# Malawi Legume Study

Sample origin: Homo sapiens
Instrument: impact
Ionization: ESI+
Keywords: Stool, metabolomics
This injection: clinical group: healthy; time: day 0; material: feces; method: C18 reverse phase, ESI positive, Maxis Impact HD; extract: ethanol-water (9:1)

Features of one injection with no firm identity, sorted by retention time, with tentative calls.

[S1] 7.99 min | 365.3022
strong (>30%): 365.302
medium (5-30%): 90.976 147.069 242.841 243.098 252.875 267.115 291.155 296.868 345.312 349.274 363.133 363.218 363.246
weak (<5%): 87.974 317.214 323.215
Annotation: Best ion formula, uncertain: C21H42NaO3+. Another ion of the same compound would help confirm this.

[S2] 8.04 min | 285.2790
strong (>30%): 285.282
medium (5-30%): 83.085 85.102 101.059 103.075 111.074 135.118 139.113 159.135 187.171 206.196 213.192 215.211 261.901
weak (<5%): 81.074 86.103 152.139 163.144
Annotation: Low-mass fragments fit 85.102 C6H13+, 83.085 C6H11+.

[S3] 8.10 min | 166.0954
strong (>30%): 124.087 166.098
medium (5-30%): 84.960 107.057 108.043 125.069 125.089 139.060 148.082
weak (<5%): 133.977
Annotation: Formula candidates: C6H13N3NaO+ (score 0.09, explains 58%).

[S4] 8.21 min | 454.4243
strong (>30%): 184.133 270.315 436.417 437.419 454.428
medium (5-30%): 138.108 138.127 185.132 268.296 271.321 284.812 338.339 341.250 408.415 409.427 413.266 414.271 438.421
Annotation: Ion formula C28H56NO3+; adduct and structure open. This scan alone may not settle the call.
Peak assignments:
138.127 = C9H16N+
184.133 = C10H18NO2+
185.132 = C14H17+
270.315 = C18H40N+
436.417 = C28H54NO2+ (H2O lost)
454.428 = C28H56NO3+ (precursor)

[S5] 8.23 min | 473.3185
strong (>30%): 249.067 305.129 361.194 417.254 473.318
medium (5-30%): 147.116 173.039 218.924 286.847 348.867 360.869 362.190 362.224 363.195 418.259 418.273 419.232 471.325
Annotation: Ion C29H46O3P+, likely [M+H]+ of C29H45O3P; structure open. Class: Benzene and substituted derivatives.
Chance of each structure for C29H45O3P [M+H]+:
CC(C)(C)c1ccc(OP(C)(=O)Oc2ccc(C(C)(C)C)cc2C(C)(C)C)c(C(C)(C)C)c1: 0.25
bis(2,4-ditert-butylphenyl) methyl phosphite, COP(Oc1ccc(C(C)(C)C)cc1C(C)(C)C)Oc1ccc(C(C)(C)C)cc1C(C)(C)C: 0.14
Cc1cc(C(C)(C)C)c(OP(O)Oc2ccc(C(C)(C)C)cc2C(C)(C)C)c(C(C)(C)C)c1: 0.11
something else: 0.50
Peak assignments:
147.116 = C11H15+
249.067 = C13H14O3P+
305.129 = C17H22O3P+
361.194 = C21H30O3P+
417.254 = C25H38O3P+ (C4H8 lost)
473.318 = C29H46O3P+ (precursor)

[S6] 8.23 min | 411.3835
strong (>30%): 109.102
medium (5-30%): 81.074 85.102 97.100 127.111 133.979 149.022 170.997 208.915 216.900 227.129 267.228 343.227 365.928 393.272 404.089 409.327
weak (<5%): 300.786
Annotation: Best ion formula, uncertain: C26H51O3+.
Peak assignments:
85.102 = C6H13+
97.100 = C7H13+
109.102 = C8H13+
127.111 = C8H15O+

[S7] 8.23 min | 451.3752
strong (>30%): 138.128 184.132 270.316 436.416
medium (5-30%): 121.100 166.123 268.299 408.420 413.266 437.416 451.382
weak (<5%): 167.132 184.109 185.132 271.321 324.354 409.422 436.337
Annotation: Ion formula C26H52NaO4+; adduct and structure open. Another ion of the same compound would help confirm this. Some main peaks are unassigned, so the spectrum may be mixed.

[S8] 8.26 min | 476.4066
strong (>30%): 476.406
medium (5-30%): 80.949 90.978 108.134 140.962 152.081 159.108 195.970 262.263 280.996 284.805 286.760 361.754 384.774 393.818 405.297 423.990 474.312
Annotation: Ion formula C28H55NNaO3+; adduct and structure open. Another ion of the same compound would help confirm this.

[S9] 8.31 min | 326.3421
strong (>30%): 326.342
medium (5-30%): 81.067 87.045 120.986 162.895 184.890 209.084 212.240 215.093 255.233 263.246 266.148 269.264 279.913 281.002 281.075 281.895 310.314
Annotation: Best ion formula, uncertain: C21H44NO+. This scan alone may not settle the call.

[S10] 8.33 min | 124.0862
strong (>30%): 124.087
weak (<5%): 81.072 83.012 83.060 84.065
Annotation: Ion formula C6H10N3+; adduct and structure open. This scan alone may not settle the call.
Peak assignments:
83.060 = C4H7N2+ (C2H3N lost)
124.087 = C6H10N3+ (precursor)

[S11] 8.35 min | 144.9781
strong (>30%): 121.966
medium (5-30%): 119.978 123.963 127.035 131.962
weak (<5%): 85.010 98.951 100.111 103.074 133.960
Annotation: Reads as inorganic or metal-containing ion.

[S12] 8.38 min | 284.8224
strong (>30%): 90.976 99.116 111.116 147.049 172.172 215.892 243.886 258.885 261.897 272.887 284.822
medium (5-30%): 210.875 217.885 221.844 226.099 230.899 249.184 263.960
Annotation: No confident match or formula.

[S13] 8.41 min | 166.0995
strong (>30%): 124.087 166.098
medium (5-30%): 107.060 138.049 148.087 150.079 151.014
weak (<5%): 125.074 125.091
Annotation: Ion C8H12N3O+, likely [M+H]+ of C8H11N3O; structure open.
Peak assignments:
107.060 = C6H7N2+ (C2H5NO lost)
124.087 = C6H10N3+ (C2H2O lost)
148.087 = C8H10N3+ (H2O lost)
166.098 = C8H12N3O+ (precursor)

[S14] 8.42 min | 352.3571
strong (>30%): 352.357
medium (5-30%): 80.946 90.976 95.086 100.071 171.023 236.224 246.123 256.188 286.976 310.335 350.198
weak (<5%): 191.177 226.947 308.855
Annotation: Best ion formula, uncertain: C23H46NO+. This scan alone may not settle the call.

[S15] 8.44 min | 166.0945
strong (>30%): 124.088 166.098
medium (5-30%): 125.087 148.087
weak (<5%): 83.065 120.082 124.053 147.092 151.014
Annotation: Formula candidates: C6H13N3NaO+ (score 0.10, explains 34%).

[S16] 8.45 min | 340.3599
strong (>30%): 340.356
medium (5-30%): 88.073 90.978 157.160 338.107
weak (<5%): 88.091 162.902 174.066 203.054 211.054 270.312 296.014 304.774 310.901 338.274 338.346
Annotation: Best ion formula, uncertain: C22H46NO+. This scan alone may not settle the call.

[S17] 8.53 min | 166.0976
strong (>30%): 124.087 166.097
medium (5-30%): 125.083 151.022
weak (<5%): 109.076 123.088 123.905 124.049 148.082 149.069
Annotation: Ion C8H12N3O+, likely [M+H]+ of C8H11N3O; structure open.
Chance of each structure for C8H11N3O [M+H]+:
N-(2,5-dimethylpyrimidin-4-yl)acetamide, CC(=O)Nc1nc(C)ncc1C (in silico): 0.09
CC(=O)Nc1cnc(C)nc1C (in silico): 0.04
CC(=O)Nc1nc(C)cnc1C (in silico): 0.04
something else: 0.83
Peak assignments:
109.076 = C6H9N2+ (C2H3NO lost)
124.087 = C6H10N3+ (C2H2O lost)
166.097 = C8H12N3O+ (precursor)

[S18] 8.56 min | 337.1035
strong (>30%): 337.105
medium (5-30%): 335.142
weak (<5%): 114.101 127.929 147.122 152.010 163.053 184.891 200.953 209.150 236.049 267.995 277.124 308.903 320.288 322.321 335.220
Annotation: Best ion formula, uncertain: C18H18NaO5+. This scan alone may not settle the call.

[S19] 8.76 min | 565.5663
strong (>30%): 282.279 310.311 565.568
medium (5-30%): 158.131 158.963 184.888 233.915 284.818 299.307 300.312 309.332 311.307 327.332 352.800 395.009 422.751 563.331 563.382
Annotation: Best ion formula, uncertain: C36H73N2O2+.
Chance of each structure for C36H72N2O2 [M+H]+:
N-[2-(hexadecanoylamino)ethyl]octadecanamide, CCCCCCCCCCCCCCCCCC(=O)NCCNC(=O)CCCCCCCCCCCCCCC: 0.32
N-[4-(hexadecanoylamino)butyl]hexadecanamide, CCCCCCCCCCCCCCCC(=O)NCCCCNC(=O)CCCCCCCCCCCCCCC: 0.16
something else: 0.52
Peak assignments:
282.279 = C18H36NO+
299.307 = C18H39N2O+
310.311 = C20H40NO+
311.307 = C19H39N2O+
565.568 = C36H73N2O2+ (precursor)

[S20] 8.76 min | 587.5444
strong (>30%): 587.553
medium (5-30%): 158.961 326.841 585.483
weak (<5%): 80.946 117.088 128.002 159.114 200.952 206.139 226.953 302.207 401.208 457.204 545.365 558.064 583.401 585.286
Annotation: Best ion formula, uncertain: C36H72N2NaO2+. Another ion of the same compound would help confirm this.

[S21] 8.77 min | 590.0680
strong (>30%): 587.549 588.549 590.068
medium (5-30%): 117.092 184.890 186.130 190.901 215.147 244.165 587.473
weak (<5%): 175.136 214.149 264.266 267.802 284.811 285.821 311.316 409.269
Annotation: Reads as inorganic or metal-containing ion.

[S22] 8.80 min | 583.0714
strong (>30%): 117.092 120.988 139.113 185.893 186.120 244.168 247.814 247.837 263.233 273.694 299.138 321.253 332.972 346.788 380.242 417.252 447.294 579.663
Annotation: Reads as inorganic or metal-containing ion. This scan alone may not settle the call.

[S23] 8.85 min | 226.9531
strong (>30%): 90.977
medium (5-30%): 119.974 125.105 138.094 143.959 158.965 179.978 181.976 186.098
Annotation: Probably not a sample metabolite as such: salt cluster ion, C3HO4F3Na3+.

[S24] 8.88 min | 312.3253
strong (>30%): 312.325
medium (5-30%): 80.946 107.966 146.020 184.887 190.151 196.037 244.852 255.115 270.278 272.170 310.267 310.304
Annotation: Best ion formula, uncertain: C20H42NO+. This scan alone may not settle the call.

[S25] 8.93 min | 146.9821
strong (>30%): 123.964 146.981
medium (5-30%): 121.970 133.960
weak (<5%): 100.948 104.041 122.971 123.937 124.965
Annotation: Reads as inorganic or metal-containing ion.
